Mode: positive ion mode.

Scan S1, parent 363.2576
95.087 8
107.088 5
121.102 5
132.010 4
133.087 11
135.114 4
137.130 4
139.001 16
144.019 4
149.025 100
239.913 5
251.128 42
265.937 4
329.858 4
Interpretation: Small ions: 133.087 C6H13O3+, 95.087 C7H11+. Retention 37.7 min.

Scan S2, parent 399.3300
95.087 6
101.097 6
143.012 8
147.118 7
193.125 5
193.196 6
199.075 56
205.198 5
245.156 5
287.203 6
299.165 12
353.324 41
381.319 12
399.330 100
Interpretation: Small ions: 147.118 C11H15+, 101.097 C6H13O+, 95.087 C7H11+. Retention 39.3 min.

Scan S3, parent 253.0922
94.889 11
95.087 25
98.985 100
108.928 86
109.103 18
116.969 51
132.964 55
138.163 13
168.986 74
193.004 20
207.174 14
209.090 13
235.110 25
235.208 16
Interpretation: Small ions: 109.103 C8H13+, 95.087 C7H11+. Retention 40.0 min.

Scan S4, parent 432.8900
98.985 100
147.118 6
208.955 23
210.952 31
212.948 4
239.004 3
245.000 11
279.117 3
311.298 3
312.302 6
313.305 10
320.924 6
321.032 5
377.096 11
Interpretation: Likely inorganic or metal-containing ion. Confidence 0.80. Retention 34.2 min.

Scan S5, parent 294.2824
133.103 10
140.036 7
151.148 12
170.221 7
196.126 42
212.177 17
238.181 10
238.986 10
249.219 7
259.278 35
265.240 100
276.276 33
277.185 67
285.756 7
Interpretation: No confident match or formula. Retention 31.9 min.

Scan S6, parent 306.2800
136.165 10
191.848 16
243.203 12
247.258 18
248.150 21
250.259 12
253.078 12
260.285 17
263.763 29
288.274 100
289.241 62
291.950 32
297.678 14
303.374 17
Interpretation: Ion formula probably C20H36NO+. This ion alone may not settle the call. Much of the strong signal is not assigned to this ion. Retention 38.3 min.

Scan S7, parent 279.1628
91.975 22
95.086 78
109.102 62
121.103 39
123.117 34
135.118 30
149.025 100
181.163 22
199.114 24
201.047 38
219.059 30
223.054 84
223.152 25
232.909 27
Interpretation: Small ions: 135.118 C10H15+, 121.103 C9H13+, 109.102 C8H13+, 95.086 C7H11+. Retention 36.4 min.

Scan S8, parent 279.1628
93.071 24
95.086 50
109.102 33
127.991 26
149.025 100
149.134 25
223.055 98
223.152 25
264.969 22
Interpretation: Small ions: 149.134 C11H17+, 109.102 C8H13+, 95.086 C7H11+, 93.071 C7H9+. Retention 40.4 min.

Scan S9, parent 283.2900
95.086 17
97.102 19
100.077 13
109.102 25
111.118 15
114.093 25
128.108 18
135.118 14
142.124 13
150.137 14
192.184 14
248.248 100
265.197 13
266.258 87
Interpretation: No annotation. Retention 30.7 min.

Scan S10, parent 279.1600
95.086 72 (C7H11+)
97.102 41 (C7H13+)
109.102 43 (C8H13+)
111.119 24 (C8H15+)
120.061 20
121.102 33 (C9H13+)
123.118 28 (C9H15+)
125.097 26 (C8H13O+)
135.117 30 (C10H15+)
149.024 100 (C8H5O3+)
149.135 35 (C11H17+)
177.163 24
223.055 81
261.260 86
Interpretation: C16H23O4+; most likely C16H22O4 as [M+H]+. No structure assigned. Class: Benzene and substituted derivatives. Confidence 0.83. Retention 38.4 min.

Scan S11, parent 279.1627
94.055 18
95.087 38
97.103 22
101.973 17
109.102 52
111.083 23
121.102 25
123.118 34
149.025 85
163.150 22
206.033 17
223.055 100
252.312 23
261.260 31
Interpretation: Small ions: 163.150 C12H19+, 123.118 C9H15+, 121.102 C9H13+, 109.102 C8H13+, 95.087 C7H11+. Retention 37.4 min.

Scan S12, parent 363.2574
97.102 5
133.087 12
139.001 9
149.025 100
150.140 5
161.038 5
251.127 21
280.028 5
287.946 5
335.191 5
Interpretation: Small ions: 149.025 C8H5O3+, 133.087 C6H13O3+. Possible markers: 149.025 (phthalate). Ranked ion formulas (unconfirmed): C19H39O4S+ (score 0.28, explains 39%). Retention 36.7 min.

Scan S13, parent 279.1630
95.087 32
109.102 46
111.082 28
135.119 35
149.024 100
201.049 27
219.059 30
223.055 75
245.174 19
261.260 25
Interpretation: Small ions: 135.119 C10H15+, 109.102 C8H13+, 95.087 C7H11+. Retention 39.4 min.

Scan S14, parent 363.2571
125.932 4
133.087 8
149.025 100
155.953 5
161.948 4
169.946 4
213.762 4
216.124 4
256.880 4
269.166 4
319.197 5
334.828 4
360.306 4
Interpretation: Ranked ion formulas (unconfirmed): C19H39O4S+ (score 0.09, explains 41%). Retention 34.4 min.

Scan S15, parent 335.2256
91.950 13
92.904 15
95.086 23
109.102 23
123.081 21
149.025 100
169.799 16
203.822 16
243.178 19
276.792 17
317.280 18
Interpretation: Small ions: 123.081 C8H11O+, 109.102 C8H13+, 95.086 C7H11+. Ranked ion formulas (unconfirmed): C17H35O4S+ (score 0.42, explains 46%). Retention 30.2 min.

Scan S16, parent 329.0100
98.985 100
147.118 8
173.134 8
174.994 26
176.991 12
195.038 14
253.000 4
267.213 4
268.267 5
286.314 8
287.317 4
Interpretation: Not annotated. Retention 33.5 min.

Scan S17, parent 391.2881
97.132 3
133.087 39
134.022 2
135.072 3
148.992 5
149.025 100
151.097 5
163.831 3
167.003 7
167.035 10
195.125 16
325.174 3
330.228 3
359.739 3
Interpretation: Small ions: 167.035 C8H7O4+, 133.087 C6H13O3+. Possible markers: 133.087 (polyethylene glycol unit). Retention 33.0 min.

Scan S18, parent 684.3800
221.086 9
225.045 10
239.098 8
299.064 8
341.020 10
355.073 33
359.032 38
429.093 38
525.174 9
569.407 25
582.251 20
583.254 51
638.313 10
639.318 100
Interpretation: Likely siloxane background ion. Confidence 0.95. Retention 31.4 min.

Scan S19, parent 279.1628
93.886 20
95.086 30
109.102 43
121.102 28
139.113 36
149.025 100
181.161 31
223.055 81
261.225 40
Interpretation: Small ions: 109.102 C8H13+, 95.086 C7H11+. Retention 34.0 min.

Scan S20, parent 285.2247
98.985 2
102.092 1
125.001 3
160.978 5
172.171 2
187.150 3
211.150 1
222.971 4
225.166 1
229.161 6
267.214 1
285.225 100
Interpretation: Not annotated. Retention 30.2 min.

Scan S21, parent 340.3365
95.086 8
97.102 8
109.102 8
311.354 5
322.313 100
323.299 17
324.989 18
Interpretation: Small ions: 109.102 C8H13+, 97.102 C7H13+, 95.086 C7H11+. Retention 33.6 min.

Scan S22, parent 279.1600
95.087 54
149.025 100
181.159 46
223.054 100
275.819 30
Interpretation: C16H23O4+; most likely C16H22O4 as [M+H]+. No structure assigned. Retention 35.1 min.

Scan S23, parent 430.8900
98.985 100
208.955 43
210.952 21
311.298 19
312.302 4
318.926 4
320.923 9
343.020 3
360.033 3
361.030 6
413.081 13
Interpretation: Likely inorganic or metal-containing ion. Confidence 0.80. Retention 32.6 min.

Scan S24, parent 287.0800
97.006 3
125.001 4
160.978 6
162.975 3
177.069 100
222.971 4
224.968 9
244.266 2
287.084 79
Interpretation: Ranked ion formulas (unconfirmed): C11H16N2O5P+ (score 0.36, explains 62%). Retention 40.5 min.

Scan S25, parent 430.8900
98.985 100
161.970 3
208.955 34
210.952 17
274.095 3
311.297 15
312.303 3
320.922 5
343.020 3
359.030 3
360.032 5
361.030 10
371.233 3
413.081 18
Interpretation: Likely inorganic or metal-containing ion. Confidence 0.80. Retention 39.6 min.

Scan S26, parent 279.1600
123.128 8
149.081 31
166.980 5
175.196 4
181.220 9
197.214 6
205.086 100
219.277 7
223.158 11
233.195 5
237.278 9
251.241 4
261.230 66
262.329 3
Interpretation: Ion formula probably C16H23O4+. This scan alone may not settle the call. Retention 35.1 min.

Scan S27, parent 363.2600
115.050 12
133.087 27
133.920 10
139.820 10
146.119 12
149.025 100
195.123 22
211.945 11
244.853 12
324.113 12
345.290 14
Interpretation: Small ions: 149.025 C8H5O3+, 146.119 C7H16NO2+, 133.087 C6H13O3+. Possible markers: 149.025 (phthalate), 133.087 (polyethylene glycol unit). Retention 33.3 min.

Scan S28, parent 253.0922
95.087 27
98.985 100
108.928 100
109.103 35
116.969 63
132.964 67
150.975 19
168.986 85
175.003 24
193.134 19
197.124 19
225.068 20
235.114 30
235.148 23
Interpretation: Small ions: 109.103 C8H13+. Retention 41.0 min.

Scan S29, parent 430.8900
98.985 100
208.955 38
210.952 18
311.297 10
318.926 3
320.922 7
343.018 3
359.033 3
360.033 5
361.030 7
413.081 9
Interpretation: Likely inorganic or metal-containing ion. Confidence 0.80. Retention 38.2 min.

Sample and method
Source: Mus musculus
Instrument: LTQ Orbitrap Velos
Preparation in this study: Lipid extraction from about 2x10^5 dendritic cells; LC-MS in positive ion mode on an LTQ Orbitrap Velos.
Sample metadata: treatment: West Nile virus wild type (WNV-NY); method: lipidomics, positive mode, LTQ Orbitrap Velos; time: 8 h; material: dendritic cells
Dataset: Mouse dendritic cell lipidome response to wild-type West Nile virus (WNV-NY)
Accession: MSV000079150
